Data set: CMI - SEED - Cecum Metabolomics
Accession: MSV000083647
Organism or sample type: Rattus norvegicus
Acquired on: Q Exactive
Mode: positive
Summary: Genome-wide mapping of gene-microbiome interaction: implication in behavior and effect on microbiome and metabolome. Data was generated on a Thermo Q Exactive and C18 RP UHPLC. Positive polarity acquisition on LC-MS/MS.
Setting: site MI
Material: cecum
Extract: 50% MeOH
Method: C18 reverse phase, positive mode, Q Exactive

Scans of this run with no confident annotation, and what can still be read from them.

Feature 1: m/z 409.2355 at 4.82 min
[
56.9274 | 0.06
70.9265 | 0.07
75.0085 | 0.07 (C2H3O3+)
91.0417 | 0.06
95.0855 | 0.11 (C7H11+)
107.0857 | 0.09 (C8H11+)
109.1015 | 0.10 (C8H13+)
119.0850 | 0.08 (C9H11+)
145.1014 | 0.09 (C11H13+)
147.1174 | 0.10 (C11H15+)
159.1168 | 0.14 (C12H15+)
161.1328 | 0.14 (C12H17+)
173.1326 | 0.14 (C13H17+)
187.1479 | 0.16 (C14H19+)
199.1481 | 0.13 (C15H19+)
215.1802 | 0.08 (C16H23+)
244.1208 | 0.09
409.2332 | 1.00 (C24H34NaO4+ (precursor))
]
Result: [M+Na]+ of C24H34O4, probably Bufalin, CC12CCC(O)CC1CCC1C2CCC2(C)C(c3ccc(=O)oc3)CCC12O. A better scan would help confirm this. (p = 0.78).
Possible structures for C24H34O4 [M+Na]+ (probability): Bufalin, CC12CCC(O)CC1CCC1C2CCC2(C)C(c3ccc(=O)oc3)CCC12O (0.78); other (0.22)

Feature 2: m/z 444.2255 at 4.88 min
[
51.9320 | 0.04
78.9694 | 0.05
81.0702 | 0.12 (C6H9+)
95.0856 | 0.20 (C7H11+)
105.0698 | 0.06 (C8H9+)
107.0856 | 0.21 (C8H11+)
109.1011 | 0.07 (C8H13+)
119.0857 | 0.09 (C9H11+)
121.1010 | 0.12 (C9H13+)
130.0648 | 0.10 (C9H8N+)
131.0858 | 0.07 (C10H11+)
135.1170 | 0.07 (C10H15+)
145.1010 | 0.08 (C11H13+)
147.1173 | 0.10 (C11H15+)
148.0735 | 0.29 (C7H11NNaO+)
149.1328 | 0.08 (C11H17+)
159.1172 | 0.12 (C12H15+)
161.1325 | 0.23 (C12H17+)
173.1331 | 0.10 (C13H17+)
175.1477 | 0.07 (C13H19+)
191.1435 | 0.07 (C13H19O+)
201.1266 | 0.07 (C14H17O+)
201.1633 | 0.07 (C15H21+)
202.0840 | 0.90 (C10H13NNaO2+)
219.1752 | 0.28 (C15H23O+)
288.9326 | 0.05
315.1688 | 0.36 (C16H24N2NaO3+)
327.1684 | 0.20 (C17H24N2NaO3+)
328.7041 | 0.05
425.3020 | 0.06
444.2256 | 1.00 (C25H31N3NaO3+ (precursor))
]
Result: Ion formula probably C25H31N3NaO3+. A better scan would help confirm this. (p = 0.87)

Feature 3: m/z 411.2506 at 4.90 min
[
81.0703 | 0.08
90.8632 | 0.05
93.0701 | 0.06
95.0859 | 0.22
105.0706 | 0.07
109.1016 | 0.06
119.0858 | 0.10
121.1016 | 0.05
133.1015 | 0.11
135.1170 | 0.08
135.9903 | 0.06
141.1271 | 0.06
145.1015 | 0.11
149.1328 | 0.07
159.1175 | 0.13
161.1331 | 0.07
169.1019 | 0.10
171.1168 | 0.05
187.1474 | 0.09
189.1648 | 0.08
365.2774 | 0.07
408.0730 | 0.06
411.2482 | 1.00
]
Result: Ranked ion formulas (unconfirmed): C19H40O7P+ (82% of fragment height). If right, neutral C19H39O7P, [M+H]+. If C19H40O7P+: main product ions: 187.1474 C14H19+, 171.1168 C13H15+, 169.1019 C13H13+, 161.1331 C12H17+, 159.1175 C12H15+, 149.1328 C11H17+, 145.1015 C11H13+, 141.1271 C9H17O+, 135.1170 C10H15+, 133.1015 C10H13+, 121.1016 C9H13+, 119.0858 C9H11+, 109.1016 C8H13+, 105.0706 C8H9+, 95.0859 C7H11+, 93.0701 C7H9+, 81.0703 C6H9+. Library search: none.

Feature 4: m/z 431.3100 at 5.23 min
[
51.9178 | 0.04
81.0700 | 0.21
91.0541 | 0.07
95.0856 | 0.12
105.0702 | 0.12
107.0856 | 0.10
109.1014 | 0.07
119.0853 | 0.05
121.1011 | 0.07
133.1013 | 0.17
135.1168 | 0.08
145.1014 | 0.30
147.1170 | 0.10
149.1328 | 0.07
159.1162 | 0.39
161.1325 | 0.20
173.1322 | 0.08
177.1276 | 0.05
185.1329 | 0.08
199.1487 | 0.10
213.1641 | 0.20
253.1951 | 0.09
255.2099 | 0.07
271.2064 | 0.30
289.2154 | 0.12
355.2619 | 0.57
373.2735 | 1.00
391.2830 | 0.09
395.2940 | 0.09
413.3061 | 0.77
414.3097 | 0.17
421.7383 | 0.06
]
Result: Low-mass fragments fit 173.1322 C13H17+, 161.1325 C12H17+, 159.1162 C12H15+, 149.1328 C11H17+, 147.1170 C11H15+, 145.1014 C11H13+, 135.1168 C10H15+, 133.1013 C10H13+, 121.1011 C9H13+, 119.0853 C9H11+, 109.1014 C8H13+, 107.0856 C8H11+, 105.0702 C8H9+, 95.0856 C7H11+, 91.0541 C7H7+, 81.0700 C6H9+. No confident formula. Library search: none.

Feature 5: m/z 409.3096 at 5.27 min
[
81.0702 | 0.29 (C6H9+)
83.0492 | 0.07 (C5H7O+)
93.0700 | 0.18 (C7H9+)
95.0857 | 0.30 (C7H11+)
105.0700 | 0.10 (C8H9+)
107.0854 | 0.38 (C8H11+)
109.0651 | 0.08 (C7H9O+)
109.1013 | 0.26 (C8H13+)
119.0856 | 0.32 (C9H11+)
121.1012 | 0.22 (C9H13+)
123.1168 | 0.10 (C9H15+)
131.0858 | 0.08 (C10H11+)
133.1013 | 0.22 (C10H13+)
135.1169 | 0.12 (C10H15+)
145.1012 | 0.30 (C11H13+)
147.1166 | 0.22 (C11H15+)
149.1324 | 0.27 (C11H17+)
157.1006 | 0.07 (C12H13+)
159.1171 | 0.25 (C12H15+)
161.0961 | 0.12 (C11H13O+)
161.1326 | 0.24 (C12H17+)
163.1484 | 0.22 (C12H19+)
171.1175 | 0.09 (C13H15+)
173.1329 | 0.23 (C13H17+)
175.1481 | 0.08 (C13H19+)
187.1482 | 0.20 (C14H19+)
189.1280 | 0.12 (C13H17O+)
189.1640 | 0.08 (C14H21+)
199.1481 | 0.10 (C15H19+)
211.1480 | 0.07 (C16H19+)
217.1590 | 0.09 (C15H21O+)
253.1962 | 0.07 (C19H25+)
345.1746 | 0.30
363.1842 | 0.42
391.2997 | 0.12 (C28H39O+)
409.3091 | 1.00 (C28H41O2+ (precursor))
]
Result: Ion formula probably C28H41O2+. (p = 0.78)

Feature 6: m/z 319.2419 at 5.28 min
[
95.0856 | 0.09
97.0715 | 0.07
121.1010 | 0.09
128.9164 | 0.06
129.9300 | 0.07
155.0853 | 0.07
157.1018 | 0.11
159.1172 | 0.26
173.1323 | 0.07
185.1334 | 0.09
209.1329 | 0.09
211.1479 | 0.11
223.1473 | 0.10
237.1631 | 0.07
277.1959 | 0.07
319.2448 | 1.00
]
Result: Mass differences fit C3H6 to 277.1959. Ranked ion formulas (unconfirmed): C24H31+ (76% of fragment height). If C24H31+: fragments: 277.1959 C21H25+, 237.1631 C18H21+, 223.1473 C17H19+, 211.1479 C16H19+, 209.1329 C16H17+, 185.1334 C14H17+, 173.1323 C13H17+, 159.1172 C12H15+, 157.1018 C12H13+, 155.0853 C12H11+, 121.1010 C9H13+, 95.0856 C7H11+. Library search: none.

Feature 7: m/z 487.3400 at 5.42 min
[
81.0703 | 0.17 (C6H9+)
93.0704 | 0.18 (C7H9+)
95.0857 | 0.58 (C7H11+)
105.0703 | 0.17 (C8H9+)
107.0855 | 0.16 (C8H11+)
109.1017 | 0.24 (C8H13+)
119.0857 | 0.24 (C9H11+)
120.9666 | 0.59
121.1016 | 0.28 (C9H13+)
131.0858 | 0.24 (C10H11+)
133.1013 | 0.22 (C10H13+)
135.1170 | 0.25 (C10H15+)
145.1016 | 0.16 (C11H13+)
147.1175 | 0.25 (C11H15+)
149.1331 | 0.51 (C11H17+)
159.1175 | 0.54 (C12H15+)
161.1329 | 0.75 (C12H17+)
163.1481 | 1.00 (C12H19+)
173.1333 | 0.77 (C13H17+)
175.1485 | 0.29 (C13H19+)
187.1489 | 0.25 (C14H19+)
189.1643 | 0.26 (C14H21+)
191.1803 | 0.25 (C14H23+)
201.1656 | 0.16
203.1795 | 0.25 (C15H23+)
206.0191 | 0.21
217.1958 | 0.24 (C16H25+)
221.1544 | 0.21 (C14H21O2+)
395.3318 | 0.21 (C28H43O+)
397.3474 | 0.29 (C28H45O+)
423.3249 | 0.18 (C29H43O2+)
441.3389 | 0.22
442.3382 | 0.18
446.2068 | 0.50
]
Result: Ion formula probably C30H47O5+. (p = 0.70)

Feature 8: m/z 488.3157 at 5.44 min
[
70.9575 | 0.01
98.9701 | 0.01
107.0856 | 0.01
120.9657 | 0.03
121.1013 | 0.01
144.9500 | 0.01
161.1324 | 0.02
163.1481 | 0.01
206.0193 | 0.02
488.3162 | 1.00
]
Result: Ion formula probably C27H47NNaO3S+. Another ion of the same compound would help confirm this.

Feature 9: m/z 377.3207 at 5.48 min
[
69.0701 | 0.06 (C5H9+)
81.0701 | 0.08 (C6H9+)
83.0857 | 0.06 (C6H11+)
93.0701 | 0.03 (C7H9+)
95.0854 | 0.07 (C7H11+)
109.1011 | 0.07 (C8H13+)
120.8615 | 0.04
123.1168 | 0.05 (C9H15+)
125.9719 | 0.04
145.1012 | 0.07 (C11H13+)
157.1022 | 0.04 (C12H13+)
171.1171 | 0.08 (C13H15+)
187.1474 | 0.05 (C14H19+)
215.1810 | 0.06
225.1655 | 0.07
251.1787 | 0.04 (C19H23+)
253.1954 | 0.14 (C19H25+)
269.2261 | 0.04 (C20H29+)
281.2273 | 0.04 (C21H29+)
295.2420 | 0.15 (C22H31+)
307.2416 | 0.06 (C23H31+)
377.3203 | 1.00 (C28H41+ (precursor))
]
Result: Ion formula probably C28H41+. A better scan would help confirm this. (p = 0.69)

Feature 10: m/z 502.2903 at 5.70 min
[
54.0425 | 0.03
76.9319 | 0.04
86.0966 | 0.15 (C5H12N+)
104.1070 | 1.00 (C5H14NO+)
146.9810 | 0.07 (C2H5NaO4P+)
234.9052 | 0.03
385.2961 | 0.04
443.2158 | 0.33 (C20H37NaO7P+)
502.2908 | 0.16 (C23H46NNaO7P+ (precursor))
]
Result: Likely formula C23H46NO7P ([M+Na]+, ion C23H46NNaO7P+). Likely class: Glycerophospholipids. (p = 0.98)

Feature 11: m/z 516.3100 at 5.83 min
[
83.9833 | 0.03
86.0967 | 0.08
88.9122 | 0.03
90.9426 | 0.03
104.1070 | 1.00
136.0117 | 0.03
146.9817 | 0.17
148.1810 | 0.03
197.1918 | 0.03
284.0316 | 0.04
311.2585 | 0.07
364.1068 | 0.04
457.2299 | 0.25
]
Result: Low-mass fragments fit 104.1070 C5H14NO+, 86.0967 C5H12N+. Ranked ion formulas (unconfirmed): C33H42NO4+ (40% of fragment height). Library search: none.

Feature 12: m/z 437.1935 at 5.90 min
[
94.9362 | 0.04
95.0856 | 0.10 (C7H11+)
119.0854 | 0.12 (C9H11+)
131.0855 | 0.06 (C10H11+)
142.1892 | 0.06
145.1011 | 0.08 (C11H13+)
147.1163 | 0.05 (C11H15+)
147.1400 | 0.05
155.0094 | 0.05
159.1166 | 0.08 (C12H15+)
187.1480 | 0.08 (C14H19+)
189.1637 | 0.11 (C14H21+)
201.1639 | 0.11 (C15H21+)
215.1804 | 0.06 (C16H23+)
355.0928 | 0.05
437.1931 | 1.00 (C24H30NaO6+ (precursor))
]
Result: Ion formula probably C24H30NaO6+. A better scan would help confirm this. (p = 0.69)

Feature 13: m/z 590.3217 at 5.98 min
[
67.0547 | 0.07 (C5H7+)
71.0729 | 0.03
79.0544 | 0.05 (C6H7+)
86.0966 | 0.39 (C5H12N+)
91.0544 | 0.07 (C7H7+)
93.0698 | 0.07 (C7H9+)
95.0857 | 0.04 (C7H11+)
104.1070 | 0.07 (C5H14NO+)
105.0702 | 0.04
107.0856 | 0.03
117.0702 | 0.04 (C9H9+)
119.0855 | 0.04 (C9H11+)
119.8692 | 0.04
131.0858 | 0.04 (C10H11+)
146.9818 | 1.00 (C2H5NaO4P+)
224.0368 | 0.03
293.1429 | 0.03
385.2729 | 0.04
394.7797 | 0.03
407.2553 | 0.23
489.1498 | 0.03
531.2473 | 0.17 (C27H41NaO7P+)
539.4150 | 0.04
]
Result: Tentatively the lipid LPC 22:6 (C30H50NO7P, [M+Na]+). (p = 0.60)

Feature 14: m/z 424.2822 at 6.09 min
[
65.8907 | 0.04
81.0699 | 0.20 (C6H9+)
83.0856 | 0.04 (C6H11+)
84.0808 | 0.06 (C5H10N+)
92.8903 | 0.05
93.0699 | 0.06 (C7H9+)
95.0855 | 0.25 (C7H11+)
105.0701 | 0.10 (C8H9+)
107.0855 | 0.20 (C8H11+)
109.1013 | 0.20 (C8H13+)
112.1431 | 0.04
119.0855 | 0.20 (C9H11+)
121.1012 | 0.21 (C9H13+)
123.1168 | 0.05 (C9H15+)
133.1014 | 0.08 (C10H13+)
145.1007 | 0.10 (C11H13+)
147.1172 | 0.19 (C11H15+)
149.8863 | 0.05
159.1171 | 0.17 (C12H15+)
161.1323 | 0.22 (C12H17+)
173.1328 | 0.10 (C13H17+)
175.1481 | 0.24 (C13H19+)
187.1481 | 0.19 (C14H19+)
189.1642 | 0.09 (C14H21+)
201.1640 | 0.09 (C15H21+)
203.1798 | 0.06 (C15H23+)
215.1815 | 0.07
235.7446 | 0.06
252.2682 | 1.00 (C17H34N+)
253.2700 | 0.06
270.2788 | 0.45 (C17H36NO+)
347.9026 | 0.06
359.1407 | 0.05
405.3104 | 0.07
406.2714 | 0.23 (C20H41NO5P+)
424.2807 | 0.09 (C20H43NO6P+ (precursor))
]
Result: The ion is C20H43NO6P+. A better scan would help confirm this. (p = 0.91)

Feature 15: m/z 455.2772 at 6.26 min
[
57.0340 | 0.06 (C3H5O+)
57.0703 | 0.04 (C4H9+)
69.0702 | 0.05 (C5H9+)
71.0859 | 0.05 (C5H11+)
81.0703 | 0.03
83.0856 | 0.08 (C6H11+)
85.1013 | 0.03
95.0854 | 0.05 (C7H11+)
97.1012 | 0.08 (C7H13+)
98.9842 | 0.46 (H4O4P+)
109.1014 | 0.03
111.1166 | 0.03
155.0104 | 1.00 (C3H8O5P+)
173.0210 | 0.14 (C3H10O6P+)
191.1798 | 0.03
229.0471 | 0.10 (C6H14O7P+)
]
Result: Tentatively the lipid LPG O-15:1 (C21H43O8P, [M+H]+). (p = 0.51)

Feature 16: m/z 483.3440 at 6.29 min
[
62.8911 | 0.03
175.8322 | 0.03
311.2566 | 0.11 (C17H36NaO3+)
371.2903 | 0.03
483.3441 | 1.00 (C29H48NaO4+ (precursor))
]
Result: Ion formula probably C29H48NaO4+. (p = 0.52).
Possible structures for C29H48O4 [M+Na]+ (probability): Lexacalcitol, C=C1C(=CC=C2CCCC3(C)C2CCC3C(C)OCCCC(O)(CC)CC)CC(O)CC1O (0.33); other (0.67)
